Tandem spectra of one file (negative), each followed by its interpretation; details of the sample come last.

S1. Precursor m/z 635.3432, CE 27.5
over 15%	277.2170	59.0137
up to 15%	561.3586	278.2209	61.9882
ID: Ion formula probably C34H51O11-.

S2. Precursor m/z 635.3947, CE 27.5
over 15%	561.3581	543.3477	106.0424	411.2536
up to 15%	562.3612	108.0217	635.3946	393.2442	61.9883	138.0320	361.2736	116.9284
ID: Ion formula probably C39H55O7-.

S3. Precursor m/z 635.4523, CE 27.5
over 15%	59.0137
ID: Ranked ion formulas (unconfirmed): C37H63O8-, score 0.83. The first would be C37H64O8 as [M-H]-. Small ions: 59.0137 C2H3O2-.

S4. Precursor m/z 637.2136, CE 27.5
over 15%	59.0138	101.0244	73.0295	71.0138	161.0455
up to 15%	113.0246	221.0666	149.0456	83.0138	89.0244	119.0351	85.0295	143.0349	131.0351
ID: Ion formula probably C30H37O15-.
Annotated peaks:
59.0138 C2H3O2-
71.0138 C3H3O2-
73.0295 C3H5O2-
83.0138 C4H3O2-
85.0295 C4H5O2-
89.0244 C3H5O3-
101.0244 C4H5O3-
113.0246 C5H5O3-
119.0351 C4H7O4-
131.0351 C5H7O4-
143.0349 C6H7O4-
149.0456 C5H9O5-
161.0455 C6H9O5-
221.0666 C8H13O7-

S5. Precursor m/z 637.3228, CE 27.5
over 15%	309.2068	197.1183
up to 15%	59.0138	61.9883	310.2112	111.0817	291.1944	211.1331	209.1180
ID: Small ions: 111.0817 C7H11O-, 59.0138 C2H3O2-.

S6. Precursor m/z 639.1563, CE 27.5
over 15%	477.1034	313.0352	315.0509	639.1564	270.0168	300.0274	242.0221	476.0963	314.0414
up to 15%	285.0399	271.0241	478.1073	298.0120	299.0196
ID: Likely formula C28H32O17 ([M-H]-, ion C28H31O17-).

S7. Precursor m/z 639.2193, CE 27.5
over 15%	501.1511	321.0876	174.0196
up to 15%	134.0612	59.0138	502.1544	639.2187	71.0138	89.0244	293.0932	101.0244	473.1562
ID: Small ions: 134.0612 C8H8NO-, 89.0244 C3H5O3-, 71.0138 C3H3O2-, 59.0138 C2H3O2-.

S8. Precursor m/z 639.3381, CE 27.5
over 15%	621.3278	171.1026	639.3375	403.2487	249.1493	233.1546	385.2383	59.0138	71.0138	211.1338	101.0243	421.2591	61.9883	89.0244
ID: Ion formula probably C33H51O12-.

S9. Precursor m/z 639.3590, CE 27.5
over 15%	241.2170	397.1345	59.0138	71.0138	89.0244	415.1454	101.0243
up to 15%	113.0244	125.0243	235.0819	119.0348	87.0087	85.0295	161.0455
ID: The ion is C30H55O14-.

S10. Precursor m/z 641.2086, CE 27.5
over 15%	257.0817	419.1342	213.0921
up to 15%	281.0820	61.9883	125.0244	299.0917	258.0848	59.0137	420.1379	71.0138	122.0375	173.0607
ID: The ion is C29H37O16-.

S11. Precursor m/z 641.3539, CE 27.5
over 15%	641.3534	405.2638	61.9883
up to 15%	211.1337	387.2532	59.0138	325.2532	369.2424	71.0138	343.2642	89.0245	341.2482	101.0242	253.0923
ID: Small ions: 89.0245 C3H5O3-, 71.0138 C3H3O2-, 59.0138 C2H3O2-. Commonly read as 89.0245 (lactate), though other structures fit.

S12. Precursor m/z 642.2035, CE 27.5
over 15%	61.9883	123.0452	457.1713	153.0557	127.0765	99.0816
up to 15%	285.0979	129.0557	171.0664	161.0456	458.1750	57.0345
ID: Small ions: 153.0557 C8H9O3-, 129.0557 C6H9O3-, 127.0765 C7H11O2-, 123.0452 C7H7O2-, 99.0816 C6H11O-.

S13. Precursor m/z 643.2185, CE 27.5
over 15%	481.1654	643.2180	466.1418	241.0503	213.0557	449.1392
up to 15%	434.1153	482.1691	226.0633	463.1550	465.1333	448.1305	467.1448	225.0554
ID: Likely formula C36H36O11 ([M-H]-, ion C36H35O11-).

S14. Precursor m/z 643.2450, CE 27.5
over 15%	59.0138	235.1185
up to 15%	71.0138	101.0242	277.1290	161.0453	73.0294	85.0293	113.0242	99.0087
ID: Ion formula probably C26H43O18-.
Annotated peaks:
59.0138 C2H3O2-
71.0138 C3H3O2-
73.0294 C3H5O2-
85.0293 C4H5O2-
101.0242 C4H5O3-
113.0242 C5H5O3-
161.0453 C6H9O5-
235.1185 C10H19O6-

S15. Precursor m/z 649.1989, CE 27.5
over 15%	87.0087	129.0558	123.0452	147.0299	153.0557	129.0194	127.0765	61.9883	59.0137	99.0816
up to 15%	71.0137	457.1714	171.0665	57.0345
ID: Ion formula probably C27H37O18-.
Annotated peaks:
57.0345 C3H5O-
59.0137 C2H3O2-
71.0137 C3H3O2-
87.0087 C3H3O3-
99.0816 C6H11O-
123.0452 C7H7O2-
127.0765 C7H11O2-
129.0194 C5H5O4-
129.0558 C6H9O3-
147.0299 C5H7O5-
153.0557 C8H9O3-
171.0665 C8H11O4-

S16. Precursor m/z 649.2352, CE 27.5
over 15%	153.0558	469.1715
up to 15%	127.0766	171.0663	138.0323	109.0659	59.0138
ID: Ion formula probably C28H41O17-.
Annotated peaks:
109.0659 C7H9O-
127.0766 C7H11O2-
153.0558 C8H9O3-
171.0663 C8H11O4-

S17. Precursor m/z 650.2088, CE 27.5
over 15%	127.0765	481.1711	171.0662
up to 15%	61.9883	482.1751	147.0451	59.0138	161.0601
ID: Small ions: 127.0765 C7H11O2-, 59.0138 C2H3O2-.

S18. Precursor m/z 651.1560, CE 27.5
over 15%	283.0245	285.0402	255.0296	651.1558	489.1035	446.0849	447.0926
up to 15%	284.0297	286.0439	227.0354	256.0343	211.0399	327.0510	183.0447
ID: Likely formula C29H32O17 ([M-H]-, ion C29H31O17-).

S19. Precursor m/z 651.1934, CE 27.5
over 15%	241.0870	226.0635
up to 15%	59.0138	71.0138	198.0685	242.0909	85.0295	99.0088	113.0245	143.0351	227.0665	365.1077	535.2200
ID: Likely formula C30H36O16 ([M-H]-, ion C30H35O16-).
Annotated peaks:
59.0138 C2H3O2-
71.0138 C3H3O2-
85.0295 C4H5O2-
99.0088 C4H3O3-
113.0245 C5H5O3-
143.0351 C6H7O4-
226.0635 C14H10O3-•
241.0870 C15H13O3-

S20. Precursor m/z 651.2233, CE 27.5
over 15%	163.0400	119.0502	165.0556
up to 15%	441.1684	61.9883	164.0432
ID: Ion formula probably C38H35O10-.
Annotated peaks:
119.0502 C8H7O-
163.0400 C9H7O3-
165.0556 C9H9O3-

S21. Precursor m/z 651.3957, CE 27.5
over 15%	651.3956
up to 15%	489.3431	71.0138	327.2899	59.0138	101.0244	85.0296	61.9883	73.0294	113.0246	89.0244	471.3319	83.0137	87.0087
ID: The ion is C32H59O13-.
Annotated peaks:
59.0138 C2H3O2-
71.0138 C3H3O2-
73.0294 C3H5O2-
83.0137 C4H3O2-
85.0296 C4H5O2-
87.0087 C3H3O3-
89.0244 C3H5O3-
101.0244 C4H5O3-
113.0246 C5H5O3-
651.3956 precursor

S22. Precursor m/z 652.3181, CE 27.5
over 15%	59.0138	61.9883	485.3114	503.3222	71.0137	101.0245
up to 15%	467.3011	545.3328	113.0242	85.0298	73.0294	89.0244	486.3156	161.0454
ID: Small ions: 101.0245 C4H5O3-, 89.0244 C3H5O3-, 85.0298 C4H5O2-, 73.0294 C3H5O2-, 71.0137 C3H3O2-, 59.0138 C2H3O2-.

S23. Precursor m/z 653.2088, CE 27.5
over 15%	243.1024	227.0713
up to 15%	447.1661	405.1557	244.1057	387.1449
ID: Likely formula C30H38O16 ([M-H]-, ion C30H37O16-).

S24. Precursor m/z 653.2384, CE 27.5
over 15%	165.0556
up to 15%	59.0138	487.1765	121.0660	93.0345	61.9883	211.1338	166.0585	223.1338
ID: Small ions: 121.0660 C8H9O-, 93.0345 C6H5O-, 59.0138 C2H3O2-.

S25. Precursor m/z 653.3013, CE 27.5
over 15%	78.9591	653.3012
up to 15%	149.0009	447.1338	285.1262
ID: Ion formula probably C33H51O9P2-.
Annotated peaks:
78.9591 O3P-
149.0009 C4H6O4P-
285.1262 C14H22O4P-
653.3012 precursor

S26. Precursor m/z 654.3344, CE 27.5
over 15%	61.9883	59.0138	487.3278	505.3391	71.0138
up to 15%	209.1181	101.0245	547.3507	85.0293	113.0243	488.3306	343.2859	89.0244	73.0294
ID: Small ions: 113.0243 C5H5O3-, 101.0245 C4H5O3-, 89.0244 C3H5O3-, 85.0293 C4H5O2-, 71.0138 C3H3O2-, 59.0138 C2H3O2-.

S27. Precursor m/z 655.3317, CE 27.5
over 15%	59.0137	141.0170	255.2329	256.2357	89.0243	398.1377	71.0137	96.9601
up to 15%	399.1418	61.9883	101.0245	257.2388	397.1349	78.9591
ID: Small ions: 101.0245 C4H5O3-, 89.0243 C3H5O3-, 71.0137 C3H3O2-, 59.0137 C2H3O2-. Commonly read as 89.0243 (lactate), though other structures fit.

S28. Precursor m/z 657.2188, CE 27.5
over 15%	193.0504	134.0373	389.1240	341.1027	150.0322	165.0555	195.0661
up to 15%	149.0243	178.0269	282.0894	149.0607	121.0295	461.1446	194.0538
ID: Likely formula C33H38O14 ([M-H]-, ion C33H37O14-).
Annotated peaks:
121.0295 C7H5O2-
134.0373 C8H6O2-•
149.0243 C8H5O3-
149.0607 C9H9O2-
150.0322 C8H6O3-•
165.0555 C9H9O3-
193.0504 C10H9O4-
195.0661 C10H11O4-

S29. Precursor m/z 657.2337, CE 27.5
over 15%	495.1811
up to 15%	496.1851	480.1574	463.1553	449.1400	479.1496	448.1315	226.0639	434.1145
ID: Likely formula C37H38O11 ([M-H]-, ion C37H37O11-).

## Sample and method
Species named by the depositors: Bletilla striata
Acquired on: Q Exactive
Data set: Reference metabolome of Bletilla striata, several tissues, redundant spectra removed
